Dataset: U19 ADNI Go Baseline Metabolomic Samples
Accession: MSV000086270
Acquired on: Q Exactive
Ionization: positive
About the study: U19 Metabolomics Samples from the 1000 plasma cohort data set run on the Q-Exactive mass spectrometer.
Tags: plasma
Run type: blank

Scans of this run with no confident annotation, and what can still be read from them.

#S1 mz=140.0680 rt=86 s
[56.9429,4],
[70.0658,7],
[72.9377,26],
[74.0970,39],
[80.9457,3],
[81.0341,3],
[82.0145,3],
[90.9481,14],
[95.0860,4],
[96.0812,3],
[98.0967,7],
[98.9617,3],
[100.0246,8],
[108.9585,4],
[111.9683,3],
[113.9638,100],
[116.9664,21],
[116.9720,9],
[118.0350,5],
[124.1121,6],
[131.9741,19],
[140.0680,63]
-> Low-mass fragments fit 70.0658 C4H8N+. No confident formula. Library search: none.

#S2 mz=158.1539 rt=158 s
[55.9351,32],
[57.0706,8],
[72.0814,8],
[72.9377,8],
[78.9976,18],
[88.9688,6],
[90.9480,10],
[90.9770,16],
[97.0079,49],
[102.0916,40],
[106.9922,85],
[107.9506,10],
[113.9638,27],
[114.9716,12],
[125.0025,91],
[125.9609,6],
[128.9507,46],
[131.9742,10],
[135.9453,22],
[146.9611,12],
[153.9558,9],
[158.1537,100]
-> Precursor loses C4H8 to 102.0916. Tentative composition C9H20NO+. Much of the strong signal is not assigned to this ion.

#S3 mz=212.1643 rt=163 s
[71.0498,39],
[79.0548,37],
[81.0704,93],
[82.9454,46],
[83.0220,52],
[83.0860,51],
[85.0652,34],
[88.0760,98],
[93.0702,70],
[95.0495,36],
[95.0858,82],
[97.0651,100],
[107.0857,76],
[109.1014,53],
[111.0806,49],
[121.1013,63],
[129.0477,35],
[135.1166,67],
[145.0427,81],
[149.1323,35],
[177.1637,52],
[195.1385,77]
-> Precursor loses NH3 to 195.1385, C3H9NO2 to 121.1013. Ion formula C12H22NO2+; adduct and structure open. A better scan would help confirm this. Estimated probability 0.97.

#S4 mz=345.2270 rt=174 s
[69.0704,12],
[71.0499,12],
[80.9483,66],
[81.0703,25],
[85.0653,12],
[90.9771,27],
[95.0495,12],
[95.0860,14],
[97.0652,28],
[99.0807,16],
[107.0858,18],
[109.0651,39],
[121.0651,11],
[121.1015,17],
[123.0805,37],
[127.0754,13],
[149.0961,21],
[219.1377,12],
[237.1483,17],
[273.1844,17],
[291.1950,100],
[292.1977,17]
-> Ion formula C18H33O6+; adduct and structure open. Estimated probability 0.96.

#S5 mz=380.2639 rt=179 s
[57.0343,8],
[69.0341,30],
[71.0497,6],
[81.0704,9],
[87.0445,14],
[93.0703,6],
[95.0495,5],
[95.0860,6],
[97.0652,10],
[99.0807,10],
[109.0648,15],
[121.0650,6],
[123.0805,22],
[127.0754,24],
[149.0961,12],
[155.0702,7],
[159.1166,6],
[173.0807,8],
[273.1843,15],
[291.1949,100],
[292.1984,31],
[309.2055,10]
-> C18H38NO7+; most likely C18H34O7 as [M+NH4]+. No structure assigned.

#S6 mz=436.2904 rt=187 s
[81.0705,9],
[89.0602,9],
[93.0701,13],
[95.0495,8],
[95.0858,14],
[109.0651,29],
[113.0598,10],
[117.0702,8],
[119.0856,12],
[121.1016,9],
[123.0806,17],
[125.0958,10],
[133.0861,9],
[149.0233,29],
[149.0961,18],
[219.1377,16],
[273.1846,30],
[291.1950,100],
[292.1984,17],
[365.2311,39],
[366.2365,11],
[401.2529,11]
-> Low-mass fragments fit 149.0961 C10H13O+, 149.0233 C8H5O3+, 123.0806 C8H11O+, 119.0856 C9H11+, 113.0598 C6H9O2+, 109.0651 C7H9O+, 95.0858 C7H11+, 93.0701 C7H9+. Commonly read as 149.0233 (phthalate), though other structures fit. No confident formula. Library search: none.

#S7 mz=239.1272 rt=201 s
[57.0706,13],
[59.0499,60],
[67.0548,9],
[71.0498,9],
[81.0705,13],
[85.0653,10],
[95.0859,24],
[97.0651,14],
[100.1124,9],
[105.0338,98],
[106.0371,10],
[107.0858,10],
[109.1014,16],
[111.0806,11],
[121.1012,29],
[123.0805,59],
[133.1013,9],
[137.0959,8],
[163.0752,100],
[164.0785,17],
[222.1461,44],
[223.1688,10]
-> Precursor loses C5H8O4 to 107.0858. C13H19O4+; most likely C13H18O4 as [M+H]+. No structure assigned. Class: Benzene and substituted derivatives. Estimated probability 0.90.

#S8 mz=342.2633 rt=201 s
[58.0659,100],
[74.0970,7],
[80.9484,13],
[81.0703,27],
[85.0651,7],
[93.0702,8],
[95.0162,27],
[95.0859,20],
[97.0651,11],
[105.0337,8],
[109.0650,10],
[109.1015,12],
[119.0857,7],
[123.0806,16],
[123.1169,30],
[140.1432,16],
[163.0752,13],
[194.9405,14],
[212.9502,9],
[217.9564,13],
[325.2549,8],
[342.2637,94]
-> Tentative composition C19H36NO4+. Estimated probability 0.83.

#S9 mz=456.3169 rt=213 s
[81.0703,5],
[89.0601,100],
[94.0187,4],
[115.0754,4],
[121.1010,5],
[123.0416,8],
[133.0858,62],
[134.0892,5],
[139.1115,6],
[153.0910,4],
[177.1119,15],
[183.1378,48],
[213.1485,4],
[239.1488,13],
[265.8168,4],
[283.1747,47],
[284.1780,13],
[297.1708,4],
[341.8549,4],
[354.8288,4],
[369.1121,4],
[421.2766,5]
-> Low-mass fragments fit 133.0858 C6H13O3+, 121.1010 C9H13+, 89.0601 C4H9O2+. Commonly read as 133.0858 (polyethylene glycol unit), 89.0601 (polyethylene glycol unit), though other structures fit. Formula candidates: C21H46NO9+ 0.17. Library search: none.

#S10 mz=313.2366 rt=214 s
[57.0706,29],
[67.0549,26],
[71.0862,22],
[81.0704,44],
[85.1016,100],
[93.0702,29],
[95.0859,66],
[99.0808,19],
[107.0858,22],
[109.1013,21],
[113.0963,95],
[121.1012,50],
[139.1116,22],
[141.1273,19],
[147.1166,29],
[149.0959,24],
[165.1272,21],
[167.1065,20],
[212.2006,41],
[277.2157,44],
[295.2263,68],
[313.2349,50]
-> Precursor loses H2O to 295.2263, 2 H2O to 277.2157. Low-mass fragments fit 139.1116 C9H15O+, 121.1012 C9H13+, 113.0963 C7H13O+, 107.0858 C8H11+, 95.0859 C7H11+, 93.0702 C7H9+, 85.1016 C6H13+, 81.0704 C6H9+. No confident formula. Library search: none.

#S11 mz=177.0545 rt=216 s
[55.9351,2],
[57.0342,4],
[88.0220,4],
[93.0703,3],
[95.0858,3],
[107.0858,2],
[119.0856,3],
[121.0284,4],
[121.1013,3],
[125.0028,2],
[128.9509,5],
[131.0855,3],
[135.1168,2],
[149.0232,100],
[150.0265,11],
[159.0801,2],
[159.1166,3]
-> Precursor loses C2H4 to 149.0232. [M+H-H2O]+ of C10H10O4; a weak lead is Monoethyl phthalate, CCOC(=O)c1ccccc1C(=O)O or something close to it. The call may need more than this one scan. Estimated probability 0.52.
Chance of each structure for C10H10O4 [M+H-H2O]+: Monoethyl phthalate, CCOC(=O)c1ccccc1C(=O)O (0.40) | none of these (0.60)

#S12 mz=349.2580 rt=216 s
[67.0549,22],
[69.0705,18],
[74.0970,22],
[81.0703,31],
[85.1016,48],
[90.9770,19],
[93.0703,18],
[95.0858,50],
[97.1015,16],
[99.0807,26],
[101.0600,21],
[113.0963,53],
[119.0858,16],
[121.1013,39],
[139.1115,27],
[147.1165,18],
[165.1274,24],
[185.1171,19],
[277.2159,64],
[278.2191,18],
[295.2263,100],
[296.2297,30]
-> Precursor loses 3 H2O to 295.2263. C18H37O6+; most likely C18H36O6 as [M+H]+. No structure assigned. Estimated probability 0.96.
Chance of each structure for C18H36O6 [M+H]+: 9,10,12,13-Tetrahydroxyoctadecanoic acid, CCCCCC(O)C(O)CC(O)C(O)CCCCCCCC(=O)O (0.34) | Tetrasclerol E, CCCC(O)C(O)CCC(O)C(O)CCCCCCCCC(=O)O (0.06) | none of these (0.60)

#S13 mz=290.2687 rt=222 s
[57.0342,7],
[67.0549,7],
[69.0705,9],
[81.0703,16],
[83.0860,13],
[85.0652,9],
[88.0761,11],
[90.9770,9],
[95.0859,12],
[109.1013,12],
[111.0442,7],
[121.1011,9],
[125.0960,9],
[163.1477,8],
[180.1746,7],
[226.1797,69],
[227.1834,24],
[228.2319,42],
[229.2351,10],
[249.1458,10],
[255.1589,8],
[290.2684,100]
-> Tentative composition C16H36NO3+. The call may need more than this one scan. Estimated probability 0.62.
Chance of each structure for C16H35NO3 [M+H]+: N,N-bis(2-hydroxyethyl)dodecan-1-amine oxide, CCCCCCCCCCCC[N+]([O-])(CCO)CCO (0.22) | none of these (0.78)

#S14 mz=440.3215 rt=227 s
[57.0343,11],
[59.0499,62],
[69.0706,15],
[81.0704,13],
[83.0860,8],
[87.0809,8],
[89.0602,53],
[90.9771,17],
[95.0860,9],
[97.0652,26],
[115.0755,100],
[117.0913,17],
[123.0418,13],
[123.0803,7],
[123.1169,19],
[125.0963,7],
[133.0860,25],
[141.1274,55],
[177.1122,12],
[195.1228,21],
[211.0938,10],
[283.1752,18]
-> C21H46NO8+; most likely C21H42O8 as [M+NH4]+. No structure assigned. A better scan would help confirm this. Estimated probability 0.87.

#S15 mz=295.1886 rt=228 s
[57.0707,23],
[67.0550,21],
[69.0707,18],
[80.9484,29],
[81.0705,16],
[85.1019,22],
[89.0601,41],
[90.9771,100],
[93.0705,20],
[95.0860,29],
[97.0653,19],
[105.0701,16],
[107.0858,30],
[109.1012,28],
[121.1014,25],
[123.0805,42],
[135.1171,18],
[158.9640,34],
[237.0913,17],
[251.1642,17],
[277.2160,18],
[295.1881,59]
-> Low-mass fragments fit 123.0805 C8H11O+, 109.1012 C8H13+, 97.0653 C6H9O+, 95.0860 C7H11+, 93.0705 C7H9+, 89.0601 C4H9O2+. Commonly read as 89.0601 (polyethylene glycol unit), though other structures fit. No confident formula. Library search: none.

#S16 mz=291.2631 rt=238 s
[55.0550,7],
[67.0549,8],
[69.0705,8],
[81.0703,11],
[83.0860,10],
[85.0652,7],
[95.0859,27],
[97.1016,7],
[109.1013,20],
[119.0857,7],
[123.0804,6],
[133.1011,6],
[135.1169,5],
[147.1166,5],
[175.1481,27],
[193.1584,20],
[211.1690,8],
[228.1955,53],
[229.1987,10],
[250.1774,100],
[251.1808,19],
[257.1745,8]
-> Low-mass fragments fit 85.0652 C5H9O+, 83.0860 C6H11+, 81.0703 C6H9+, 69.0705 C5H9+. No confident formula. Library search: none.

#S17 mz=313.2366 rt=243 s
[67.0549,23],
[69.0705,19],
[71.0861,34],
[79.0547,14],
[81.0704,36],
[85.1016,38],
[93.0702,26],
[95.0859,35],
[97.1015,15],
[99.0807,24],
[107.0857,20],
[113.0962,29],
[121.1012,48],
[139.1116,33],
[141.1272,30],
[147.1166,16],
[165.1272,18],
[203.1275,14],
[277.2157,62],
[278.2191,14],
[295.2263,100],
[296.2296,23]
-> Precursor loses H2O to 295.2263, 2 H2O to 277.2157. Main product ions: 139.1116 C9H15O+, 121.1012 C9H13+, 95.0859 C7H11+, 85.1016 C6H13+, 81.0704 C6H9+, 71.0861 C5H11+. Ion formula C18H33O4+; adduct and structure open. Estimated probability 1.00.

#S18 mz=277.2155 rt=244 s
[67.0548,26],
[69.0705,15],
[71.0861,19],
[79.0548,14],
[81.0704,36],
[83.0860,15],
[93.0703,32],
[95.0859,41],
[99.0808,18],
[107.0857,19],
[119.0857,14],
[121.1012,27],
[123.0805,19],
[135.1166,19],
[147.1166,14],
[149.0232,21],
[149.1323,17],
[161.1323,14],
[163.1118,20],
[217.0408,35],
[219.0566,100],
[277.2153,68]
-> Ion formula C18H29O2+; adduct and structure open. Another ion of the same compound would help confirm this. Estimated probability 0.91.

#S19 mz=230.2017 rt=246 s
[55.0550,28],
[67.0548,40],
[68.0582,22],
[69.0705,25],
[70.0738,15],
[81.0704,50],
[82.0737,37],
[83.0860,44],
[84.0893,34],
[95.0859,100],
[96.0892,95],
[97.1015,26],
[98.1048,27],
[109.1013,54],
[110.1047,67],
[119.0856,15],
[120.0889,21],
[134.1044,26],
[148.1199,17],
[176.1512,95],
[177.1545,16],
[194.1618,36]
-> No confident formula. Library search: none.

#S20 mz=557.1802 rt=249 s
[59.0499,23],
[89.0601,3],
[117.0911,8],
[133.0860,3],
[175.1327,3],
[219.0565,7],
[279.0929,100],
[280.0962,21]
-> Ion formula C36H31O2P2+; adduct and structure open.

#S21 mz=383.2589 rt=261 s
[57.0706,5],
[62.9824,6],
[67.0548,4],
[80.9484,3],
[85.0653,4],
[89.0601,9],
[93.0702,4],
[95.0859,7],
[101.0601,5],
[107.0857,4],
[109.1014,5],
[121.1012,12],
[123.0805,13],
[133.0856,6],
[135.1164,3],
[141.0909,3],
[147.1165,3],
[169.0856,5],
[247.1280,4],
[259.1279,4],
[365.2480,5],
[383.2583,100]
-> Tentative composition C25H35O3+. A better scan would help confirm this. Estimated probability 0.86.
Chance of each structure: Ophiobolin A, CC(C)=CC1CC(C)C2(CCC3(C)CC4C(C(=O)CC4(C)O)C(C=O)=CCC32)O1 as [M+H-H2O]+ (0.13) | C=C1C(=O)C23C4CC(C)(C)CC25OCC2(C=CCC(C)(C)C2C5O)C3CCC14 as [M+H]+ (0.04) | Asperophiobolin E, CC(C)=CC=CC(C)C1CCC2(C)CC3C(C)=CC(=O)C3C(C(=O)O)=CCC12 as [M+H]+ (0.03) | none of these (0.80)

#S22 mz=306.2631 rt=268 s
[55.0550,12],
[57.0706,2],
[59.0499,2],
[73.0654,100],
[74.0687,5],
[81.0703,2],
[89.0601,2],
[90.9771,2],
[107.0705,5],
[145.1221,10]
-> Tentative composition C16H36NO4+. Estimated probability 0.66.
Chance of each structure for C16H32O4 [M+NH4]+: 1,6,11,16-tetraoxacycloicosane, C1CCOCCCCOCCCCOCCCCOC1 (0.18) | none of these (0.82)
